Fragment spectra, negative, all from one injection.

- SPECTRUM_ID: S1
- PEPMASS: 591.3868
#1 {591.3878, 1000} (C34H55O8- (precursor))
#2 {149.0600, 201} (C9H9O2-)
#3 {113.0238, 177} (C5H5O3-)
#4 {85.0289, 162} (C4H5O2-)
#5 {255.2308, 155} (C16H31O2-)
#6 {578.2519, 115}
#7 {316.8684, 111}
#8 {241.1867, 110}
#9 {297.1818, 104}
#10 {175.9377, 103}
END
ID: C34H55O8-; most likely C34H56O8 as [M-H]-. No structure assigned. This scan alone may not settle the call. Observed at 2.9 min. CE 35.

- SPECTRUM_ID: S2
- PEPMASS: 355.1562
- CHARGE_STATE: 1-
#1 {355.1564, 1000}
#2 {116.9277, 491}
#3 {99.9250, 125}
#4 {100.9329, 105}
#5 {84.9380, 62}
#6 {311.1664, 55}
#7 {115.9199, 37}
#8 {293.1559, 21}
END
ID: Likely iron adduct ion: FeC17H31O4-. Observed at 2.9 min. CE 35.

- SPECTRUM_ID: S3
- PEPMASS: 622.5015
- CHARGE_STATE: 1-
#1 {622.5029, 1000} (C37H68NO6- (precursor))
#2 {562.4460, 206} (C34H60NO5- (C3H8O lost))
#3 {414.3750, 99} (C28H48NO-)
#4 {76.0012, 82}
#5 {79.9666, 77}
END
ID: Ion formula probably C37H68NO6-. This scan alone may not settle the call. Observed at 2.9 min. CE 35.

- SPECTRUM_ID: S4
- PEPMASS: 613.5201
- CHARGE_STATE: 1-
#1 {281.2472, 1000} (C18H33O2-)
END
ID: Ion formula probably C40H69O4-. Observed at 2.9 min. CE 35.

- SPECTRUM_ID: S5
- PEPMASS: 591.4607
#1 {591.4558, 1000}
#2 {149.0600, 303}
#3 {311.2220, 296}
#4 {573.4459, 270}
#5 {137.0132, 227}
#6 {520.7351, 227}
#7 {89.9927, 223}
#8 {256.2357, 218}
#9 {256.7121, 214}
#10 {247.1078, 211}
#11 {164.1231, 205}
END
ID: Ion formula probably C36H63O6-. This scan alone may not settle the call. Observed at 2.9 min. CE 35.

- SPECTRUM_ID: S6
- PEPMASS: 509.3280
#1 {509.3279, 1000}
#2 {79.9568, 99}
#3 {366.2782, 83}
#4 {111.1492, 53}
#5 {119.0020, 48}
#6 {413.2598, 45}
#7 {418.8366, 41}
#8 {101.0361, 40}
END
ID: Composition C29H49O5S-; not identified further. This scan alone may not settle the call. The spectrum may be mixed. Observed at 2.9 min. CE 35.

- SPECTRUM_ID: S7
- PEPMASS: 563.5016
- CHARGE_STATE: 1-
#1 {281.2471, 1000} (C18H33O2-)
END
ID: Composition C36H67O4-; not identified further. This scan alone may not settle the call. Observed at 2.9 min. CE 35.

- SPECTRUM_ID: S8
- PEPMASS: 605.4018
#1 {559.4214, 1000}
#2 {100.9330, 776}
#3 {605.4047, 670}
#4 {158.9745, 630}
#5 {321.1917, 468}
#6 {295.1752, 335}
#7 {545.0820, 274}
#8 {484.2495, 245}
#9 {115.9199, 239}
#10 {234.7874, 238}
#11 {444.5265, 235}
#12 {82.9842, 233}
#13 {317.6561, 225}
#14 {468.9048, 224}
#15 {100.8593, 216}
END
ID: Ion formula probably C35H57O8-. This scan alone may not settle the call. Some main peaks are unassigned, so the spectrum may be mixed. The spectrum may be mixed. Observed at 2.9 min. CE 35.

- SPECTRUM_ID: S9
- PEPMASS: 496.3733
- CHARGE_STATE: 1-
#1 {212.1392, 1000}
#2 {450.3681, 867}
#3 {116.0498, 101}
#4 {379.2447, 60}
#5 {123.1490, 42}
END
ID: Precursor loses CH2O2 to 450.3681. Formula candidates: C27H50N3O5- (68% of fragment height); C25H55NO6P- (78% of fragment height). Under C27H50N3O5-: main product ions: 450.3681 C26H48N3O3-, 379.2447 C22H35O5-, 212.1392 C10H18N3O2-, 116.0498 C8H6N-. Observed at 3.0 min. CE 35.

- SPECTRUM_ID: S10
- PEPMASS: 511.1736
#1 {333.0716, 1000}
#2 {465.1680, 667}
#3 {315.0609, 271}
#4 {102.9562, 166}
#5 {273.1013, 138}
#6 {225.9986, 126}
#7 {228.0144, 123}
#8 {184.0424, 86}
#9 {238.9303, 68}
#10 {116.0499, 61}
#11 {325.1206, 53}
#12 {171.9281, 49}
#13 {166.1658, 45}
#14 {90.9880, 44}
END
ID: Precursor loses CH2O2 to 465.1680. Formula candidates: C27H31N2O4S2- (88% of fragment height). Observed at 3.0 min. CE 35.

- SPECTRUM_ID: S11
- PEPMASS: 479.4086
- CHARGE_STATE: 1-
#1 {479.4081, 1000} (C30H55O4- (precursor))
#2 {417.4077, 332} (C29H53O- (CH2O3 lost))
#3 {461.3974, 173} (C30H53O3- (H2O lost))
#4 {411.2024, 27}
#5 {96.9595, 24}
#6 {435.4185, 20} (C29H55O2- (CO2 lost))
#7 {386.0477, 15}
#8 {335.0067, 14}
#9 {274.2731, 14}
END
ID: C30H55O4-; most likely C30H56O4 as [M-H]-. No structure assigned. Observed at 3.0 min. CE 35.

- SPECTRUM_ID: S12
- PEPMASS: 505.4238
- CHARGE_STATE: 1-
#1 {505.4240, 1000} (C32H57O4- (precursor))
#2 {443.4238, 296} (C31H55O- (CH2O3 lost))
#3 {487.4139, 209} (C32H55O3- (H2O lost))
#4 {214.1879, 20}
#5 {78.9034, 19}
#6 {278.3499, 18}
#7 {449.0222, 18}
#8 {284.0917, 17}
#9 {391.7738, 17}
#10 {284.0728, 16}
#11 {202.0822, 16}
#12 {173.1709, 16}
#13 {218.1861, 16}
END
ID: C32H57O4-; most likely C32H58O4 as [M-H]-. No structure assigned. This scan alone may not settle the call. Observed at 3.0 min. CE 35.

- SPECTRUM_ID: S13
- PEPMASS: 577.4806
#1 {577.4822, 1000} (C36H65O5- (precursor))
#2 {183.1380, 458} (C11H19O2-)
#3 {559.4703, 386} (C36H63O4- (H2O lost))
#4 {515.4805, 254} (C35H63O2- (CH2O3 lost))
#5 {393.2996, 207} (C24H41O4-)
#6 {533.4919, 157} (C35H65O3- (CO2 lost))
#7 {263.1634, 119} (C16H23O3-)
#8 {219.1740, 105} (C15H23O-)
#9 {531.5964, 80}
#10 {530.7791, 78}
#11 {363.1040, 71}
#12 {338.0268, 68}
#13 {169.1614, 65}
#14 {94.9751, 64}
#15 {293.8189, 63}
#16 {91.0999, 57}
END
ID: C36H65O5-; most likely C36H66O5 as [M-H]-. No structure assigned. The spectrum may be mixed. Observed at 3.0 min. CE 35.

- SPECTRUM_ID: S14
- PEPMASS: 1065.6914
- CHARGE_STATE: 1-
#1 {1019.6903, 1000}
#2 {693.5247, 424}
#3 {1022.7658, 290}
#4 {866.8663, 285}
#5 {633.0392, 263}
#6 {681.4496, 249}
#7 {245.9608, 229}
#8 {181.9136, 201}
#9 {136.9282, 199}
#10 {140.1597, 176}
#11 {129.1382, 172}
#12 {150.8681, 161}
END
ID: Precursor loses CH2O2 to 1019.6903. Observed at 3.0 min. CE 35.

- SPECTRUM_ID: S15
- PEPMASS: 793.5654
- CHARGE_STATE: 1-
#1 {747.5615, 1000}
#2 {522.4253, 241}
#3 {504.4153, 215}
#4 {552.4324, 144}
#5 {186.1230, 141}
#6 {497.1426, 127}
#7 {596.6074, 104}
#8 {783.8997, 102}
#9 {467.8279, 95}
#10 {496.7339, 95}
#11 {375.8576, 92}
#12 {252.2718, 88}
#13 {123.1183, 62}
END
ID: Ion formula probably C46H79O10-. The selected precursor is its M+2 isotope peak. Observed at 3.1 min. CE 35.

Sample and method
Sample origin: Homo sapiens
Acquired on: Obitrap ID-X Tribrid
Study design: Human tibial bone from four body donors was sampled fresh and again after skeletonisation outdoors at several post-mortem intervals. Metabolomics and lipidomics were run to find markers that separate fresh from decomposed bone and estimate the post-mortem interval.
This injection: material: tibial bone; clinical group: deceased body donor; decomposition stage: Skeletonised; method: HILIC, negative ESI, metabolomics; time: 834 days post-mortem
Project: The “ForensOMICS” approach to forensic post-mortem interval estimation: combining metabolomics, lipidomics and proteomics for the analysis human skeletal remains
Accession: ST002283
